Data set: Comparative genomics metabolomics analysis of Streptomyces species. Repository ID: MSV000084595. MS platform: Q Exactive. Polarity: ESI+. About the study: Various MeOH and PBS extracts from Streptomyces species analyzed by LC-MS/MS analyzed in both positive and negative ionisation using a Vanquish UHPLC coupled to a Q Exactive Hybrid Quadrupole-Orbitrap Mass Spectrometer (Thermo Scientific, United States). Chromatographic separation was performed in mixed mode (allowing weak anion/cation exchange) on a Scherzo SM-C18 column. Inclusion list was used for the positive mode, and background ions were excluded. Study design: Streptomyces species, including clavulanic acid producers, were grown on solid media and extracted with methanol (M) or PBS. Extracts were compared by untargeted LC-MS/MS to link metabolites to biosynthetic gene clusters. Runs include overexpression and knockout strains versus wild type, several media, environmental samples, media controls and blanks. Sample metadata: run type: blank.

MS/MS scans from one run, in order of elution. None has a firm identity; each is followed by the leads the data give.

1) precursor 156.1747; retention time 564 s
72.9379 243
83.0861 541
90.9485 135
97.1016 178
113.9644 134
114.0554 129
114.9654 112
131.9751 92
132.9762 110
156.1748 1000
Ion formula C10H22N+; adduct and structure open.

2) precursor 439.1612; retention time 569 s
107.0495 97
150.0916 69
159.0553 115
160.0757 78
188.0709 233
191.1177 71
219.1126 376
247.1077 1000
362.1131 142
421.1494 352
[M+H]+ of C22H22N4O6; a weak lead is O-thaxtomin A, CN1C(=O)C(O)(Cc2ccccc2O)N(C)C(=O)C1Cc1c[nH]c2cccc([N+](=O)[O-])c12 or something close to it. Confidence 0.51.
Fragment ions: 247.1077 = C13H15N2O3+ (C9H8N2O3 lost); 219.1126 = C12H15N2O2+; 191.1177 = C11H15N2O+; 188.0709 = C11H10NO2+; 160.0757 = C10H10NO+; 159.0553 = C9H7N2O+; 150.0916 = C9H12NO+; 107.0495 = C7H7O+

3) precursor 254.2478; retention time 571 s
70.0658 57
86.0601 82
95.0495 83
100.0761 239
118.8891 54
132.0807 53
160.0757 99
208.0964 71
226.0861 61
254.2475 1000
C16H32NO+; most likely C16H31NO as [M+H]+. No structure assigned.

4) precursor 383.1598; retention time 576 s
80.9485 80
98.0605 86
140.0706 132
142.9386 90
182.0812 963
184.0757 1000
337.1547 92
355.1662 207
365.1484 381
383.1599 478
Mass differences fit CO to 355.1662. Low-mass fragments fit 140.0706 C7H10NO2+, 98.0605 C5H8NO+.

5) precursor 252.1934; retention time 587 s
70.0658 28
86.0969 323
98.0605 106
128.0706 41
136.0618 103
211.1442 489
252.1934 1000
Ion formula C13H27NNaO2+; adduct and structure open. Another ion of the same compound would help confirm this.

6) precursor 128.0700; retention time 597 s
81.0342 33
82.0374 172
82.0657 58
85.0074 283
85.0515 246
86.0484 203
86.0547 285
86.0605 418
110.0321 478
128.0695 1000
Mass differences fit C2H2O to 86.0605, CH2O2 to 82.0657. Low-mass fragments fit 86.0605 C4H8NO+, 82.0657 C5H8N+.

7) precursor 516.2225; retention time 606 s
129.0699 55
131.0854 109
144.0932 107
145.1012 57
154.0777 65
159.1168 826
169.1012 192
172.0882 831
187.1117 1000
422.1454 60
Candidate ion formulas, none certain: C27H34NO9+, score 0.89. Under C27H34NO9+: assigned ions: 422.1454 C20H24NO9+, 187.1117 C13H15O+, 169.1012 C13H13+, 159.1168 C12H15+, 145.1012 C11H13+, 131.0854 C10H11+, 129.0699 C10H9+.

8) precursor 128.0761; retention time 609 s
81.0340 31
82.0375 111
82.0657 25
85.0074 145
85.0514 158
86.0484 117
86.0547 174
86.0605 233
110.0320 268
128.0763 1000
Unassigned.

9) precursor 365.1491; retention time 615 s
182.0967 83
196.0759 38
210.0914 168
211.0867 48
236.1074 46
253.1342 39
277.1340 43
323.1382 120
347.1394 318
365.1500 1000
C21H21N2O4+; most likely C21H20N2O4 as [M+H]+. No structure assigned. Confidence 0.85.
Fragment ions: 365.1500 = C21H21N2O4+ (precursor); 347.1394 = C21H19N2O3+ (H2O lost); 277.1340 = C18H17N2O+ (C3H4O3 lost); 253.1342 = C16H17N2O+ (C5H4O3 lost); 236.1074 = C16H14NO+ (C5H7NO3 lost); 211.0867 = C13H11N2O+ (C8H10O3 lost); 210.0914 = C14H12NO+ (C7H9NO3 lost); 196.0759 = C13H10NO+ (C8H11NO3 lost); 182.0967 = C13H12N+ (C8H9NO4 lost)

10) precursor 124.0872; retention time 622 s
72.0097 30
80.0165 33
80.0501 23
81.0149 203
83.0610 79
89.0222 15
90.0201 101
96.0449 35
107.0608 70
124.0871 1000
Ion formula C6H10N3+; adduct and structure open.

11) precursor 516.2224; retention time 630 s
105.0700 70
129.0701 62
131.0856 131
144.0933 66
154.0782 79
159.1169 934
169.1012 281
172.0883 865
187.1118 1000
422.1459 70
Candidate ion formulas, none certain: C27H34NO9+, score 0.90. Under C27H34NO9+: assigned ions: 422.1459 C20H24NO9+, 187.1118 C13H15O+, 169.1012 C13H13+, 159.1169 C12H15+, 131.0856 C10H11+, 129.0701 C10H9+, 105.0700 C8H9+.

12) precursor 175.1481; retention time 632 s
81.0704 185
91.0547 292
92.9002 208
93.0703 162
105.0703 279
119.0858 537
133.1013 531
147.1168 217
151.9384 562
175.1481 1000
Ion formula C13H19+; adduct and structure open. Confidence 1.00.
Fragment ions: 175.1481 = C13H19+ (precursor); 147.1168 = C11H15+ (C2H4 lost); 133.1013 = C10H13+ (C3H6 lost); 119.0858 = C9H11+ (C4H8 lost); 105.0703 = C8H9+ (C5H10 lost); 93.0703 = C7H9+ (C6H10 lost); 91.0547 = C7H7+ (C6H12 lost); 81.0704 = C6H9+ (C7H10 lost)

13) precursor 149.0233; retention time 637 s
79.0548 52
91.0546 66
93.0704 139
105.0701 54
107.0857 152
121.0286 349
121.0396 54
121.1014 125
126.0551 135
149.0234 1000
Ion formula C8H5O3+; adduct and structure open.

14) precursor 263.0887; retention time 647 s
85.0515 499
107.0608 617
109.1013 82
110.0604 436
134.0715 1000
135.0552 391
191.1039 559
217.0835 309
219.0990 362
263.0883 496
Best ion formula, uncertain: C12H16NaO5+. Another ion of the same compound would help confirm this. Confidence 0.89.
Fragment ions: 263.0883 = C12H16NaO5+ (precursor); 219.0990 = C11H16NaO3+ (CO2 lost); 217.0835 = C11H14NaO3+ (CH2O2 lost); 191.1039 = C10H16NaO2+ (C2O3 lost); 109.1013 = C8H13+ (C4H3NaO5 lost)

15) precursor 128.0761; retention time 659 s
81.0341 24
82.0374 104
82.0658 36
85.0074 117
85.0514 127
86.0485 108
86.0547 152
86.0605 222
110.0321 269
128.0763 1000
Unassigned.

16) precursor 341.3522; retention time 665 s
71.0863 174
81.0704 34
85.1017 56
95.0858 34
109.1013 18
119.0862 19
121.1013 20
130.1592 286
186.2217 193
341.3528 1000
Likely 1-dodecyl-3-octylurea, CCCCCCCCCCCCNC(=O)NCCCCCCCC or a close isomer (C21H44N2O, [M+H]+). Class: Organic carbonic acids and derivatives. Confidence 0.72.
Fragment ions: 341.3528 = C21H45N2O+ (precursor); 186.2217 = C12H28N+ (C9H17NO lost); 130.1592 = C8H20N+; 121.1013 = C9H13+; 119.0862 = C9H11+; 109.1013 = C8H13+; 95.0858 = C7H11+; 85.1017 = C6H13+; 81.0704 = C6H9+; 71.0863 = C5H11+
Candidates for C21H44N2O [M+H]+, with the chance of each: 72% 1-dodecyl-3-octylurea, CCCCCCCCCCCCNC(=O)NCCCCCCCC; 4% 1-dodecyl-3-(2,2,3,3-tetramethylbutyl)urea, CCCCCCCCCCCCNC(=O)NCC(C)(C)C(C)(C)C; 24% not listed

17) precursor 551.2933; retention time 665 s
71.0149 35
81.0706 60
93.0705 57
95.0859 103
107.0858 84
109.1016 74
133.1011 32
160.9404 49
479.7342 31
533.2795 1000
Low-mass fragments fit 109.1016 C8H13+, 107.0858 C8H11+, 95.0859 C7H11+, 93.0705 C7H9+.

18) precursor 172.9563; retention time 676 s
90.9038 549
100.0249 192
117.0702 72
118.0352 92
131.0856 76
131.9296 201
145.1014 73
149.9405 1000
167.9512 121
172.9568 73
Likely inorganic or metal-containing ion. Confidence 0.80.

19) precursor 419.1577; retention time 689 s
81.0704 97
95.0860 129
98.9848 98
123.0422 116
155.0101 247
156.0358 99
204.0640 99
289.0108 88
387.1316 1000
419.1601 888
Best ion formula, uncertain: C22H24N2NaO5+. Confidence 0.51.
Fragment ions: 419.1601 = C22H24N2NaO5+ (precursor); 387.1316 = C21H20N2NaO4+ (CH4O lost); 204.0640 = C9H11NNaO3+; 123.0422 = C5H8NaO2+; 95.0860 = C7H11+; 81.0704 = C6H9+

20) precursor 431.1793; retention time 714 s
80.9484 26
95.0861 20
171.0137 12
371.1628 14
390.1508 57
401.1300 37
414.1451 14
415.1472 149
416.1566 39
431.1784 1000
Low-mass fragments fit 95.0861 C7H11+.

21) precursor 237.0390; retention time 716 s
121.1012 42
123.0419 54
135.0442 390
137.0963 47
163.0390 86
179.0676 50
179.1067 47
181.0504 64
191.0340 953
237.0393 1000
[M+H]+ of C11H8O6; a weak lead is 6-Methoxy-8-hydroxyisocoumarin-3-carboxylic acid, COc1cc(O)c2c(=O)oc(C(=O)O)cc2c1 or something close to it. Confidence 0.50.
Fragment ions: 237.0393 = C11H9O6+ (precursor); 191.0340 = C10H7O4+ (CH2O2 lost); 181.0504 = C9H9O4+ (C2O2 lost); 163.0390 = C9H7O3+ (C2H2O3 lost); 135.0442 = C8H7O2+ (C3H2O4 lost)
Candidates for C11H8O6 [M+H]+, with the chance of each: 22% 6-Methoxy-8-hydroxyisocoumarin-3-carboxylic acid, COc1cc(O)c2c(=O)oc(C(=O)O)cc2c1; 78% not listed

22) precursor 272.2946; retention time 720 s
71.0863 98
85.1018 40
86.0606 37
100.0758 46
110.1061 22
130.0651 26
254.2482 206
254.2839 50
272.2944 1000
C17H38NO+; most likely C17H37NO as [M+H]+. No structure assigned.

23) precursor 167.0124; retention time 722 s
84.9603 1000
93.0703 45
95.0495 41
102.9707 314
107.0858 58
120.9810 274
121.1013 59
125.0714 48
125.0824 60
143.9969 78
Likely inorganic or metal-containing ion. Confidence 0.80.

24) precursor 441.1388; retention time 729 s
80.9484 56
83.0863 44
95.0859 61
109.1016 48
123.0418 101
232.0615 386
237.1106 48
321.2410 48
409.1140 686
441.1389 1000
Mass differences fit CH4O to 409.1140. Low-mass fragments fit 109.1016 C8H13+, 95.0859 C7H11+.

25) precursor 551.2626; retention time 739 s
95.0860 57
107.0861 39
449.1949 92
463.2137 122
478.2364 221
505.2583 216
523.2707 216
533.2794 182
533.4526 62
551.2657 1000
Best ion formula, uncertain: C32H39O8+. Confidence 0.51.
Fragment ions: 551.2657 = C32H39O8+ (precursor); 523.2707 = C31H39O7+ (CO lost); 505.2583 = C31H37O6+ (CH2O2 lost); 478.2364 = C29H34O6+•; 463.2137 = C28H31O6+ (C4H8O2 lost); 107.0861 = C8H11+; 95.0860 = C7H11+

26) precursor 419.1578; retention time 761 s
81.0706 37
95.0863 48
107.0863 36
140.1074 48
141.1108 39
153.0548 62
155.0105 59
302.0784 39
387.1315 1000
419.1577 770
Best ion formula, uncertain: C22H24N2NaO5+. Confidence 0.51.
Fragment ions: 419.1577 = C22H24N2NaO5+ (precursor); 387.1315 = C21H20N2NaO4+ (CH4O lost); 153.0548 = C8H9O3+; 140.1074 = C8H14NO+; 95.0863 = C7H11+

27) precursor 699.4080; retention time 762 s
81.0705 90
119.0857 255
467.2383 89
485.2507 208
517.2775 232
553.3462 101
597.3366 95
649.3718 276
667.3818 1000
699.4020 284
C38H60NaO10+; most likely C38H60O10 as [M+Na]+. No structure assigned. Confidence 0.78.
Fragment ions: 699.4020 = C38H60NaO10+ (precursor); 667.3818 = C37H56NaO9+ (CH4O lost); 517.2775 = C27H42NaO8+ (C11H18O2 lost); 485.2507 = C26H38NaO7+; 119.0857 = C9H11+; 81.0705 = C6H9+

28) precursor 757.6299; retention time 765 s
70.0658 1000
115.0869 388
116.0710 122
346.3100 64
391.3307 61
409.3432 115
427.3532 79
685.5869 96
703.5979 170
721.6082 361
Low-mass fragments fit 116.0710 C5H10NO2+, 115.0869 C5H11N2O+.

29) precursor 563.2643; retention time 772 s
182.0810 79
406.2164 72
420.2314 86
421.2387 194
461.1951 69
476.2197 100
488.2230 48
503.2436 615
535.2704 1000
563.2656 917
Best ion formula, uncertain: C34H35N4O4+. Confidence 0.82.
Fragment ions: 563.2656 = C34H35N4O4+ (precursor); 535.2704 = C33H35N4O3+ (CO lost); 488.2230 = C33H30NO3+ (CH5N3O lost); 406.2164 = C29H28NO+ (C5H7N3O3 lost); 182.0810 = C9H12NO3+
Candidates for C34H34N4O4 [M+H]+, with the chance of each: 20% C=CC1=C(C)c2cc3[nH]c(cc4nc(cc5[nH]c(cc1n2)c(C)c5CCC(=O)O)C(CCOC=O)=C4C)c(C)c3C=C; 80% not listed

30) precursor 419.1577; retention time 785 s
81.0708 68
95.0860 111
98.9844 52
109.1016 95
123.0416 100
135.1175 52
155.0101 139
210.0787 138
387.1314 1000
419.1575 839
Best ion formula, uncertain: C22H24N2NaO5+. Confidence 0.51.
Fragment ions: 419.1575 = C22H24N2NaO5+ (precursor); 387.1314 = C21H20N2NaO4+ (CH4O lost); 210.0787 = C13H10N2O+•; 135.1175 = C10H15+; 123.0416 = C5H8NaO2+; 109.1016 = C8H13+; 95.0860 = C7H11+; 81.0708 = C6H9+

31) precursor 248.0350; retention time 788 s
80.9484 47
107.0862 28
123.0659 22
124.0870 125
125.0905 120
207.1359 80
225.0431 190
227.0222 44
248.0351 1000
Low-mass fragments fit 124.0870 C6H10N3+.

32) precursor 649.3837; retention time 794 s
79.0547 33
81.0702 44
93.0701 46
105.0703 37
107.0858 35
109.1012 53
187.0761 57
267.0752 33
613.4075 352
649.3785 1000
Mass differences fit HCl to 613.4075. Low-mass fragments fit 109.1012 C8H13+, 107.0858 C8H11+, 105.0703 C8H9+, 93.0701 C7H9+, 81.0702 C6H9+, 79.0547 C6H7+.

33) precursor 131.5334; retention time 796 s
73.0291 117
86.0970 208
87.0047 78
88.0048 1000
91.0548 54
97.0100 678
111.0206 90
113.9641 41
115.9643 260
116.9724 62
Unassigned.

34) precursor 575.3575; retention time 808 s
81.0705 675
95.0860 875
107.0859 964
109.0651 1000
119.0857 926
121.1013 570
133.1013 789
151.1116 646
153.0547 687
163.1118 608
C33H51O8+; most likely C33H50O8 as [M+H]+. No structure assigned. Confidence 0.74.
Fragment ions: 163.1118 = C11H15O+; 153.0547 = C8H9O3+; 151.1116 = C10H15O+; 133.1013 = C10H13+; 121.1013 = C9H13+; 119.0857 = C9H11+; 109.0651 = C7H9O+; 107.0859 = C8H11+; 95.0860 = C7H11+; 81.0705 = C6H9+
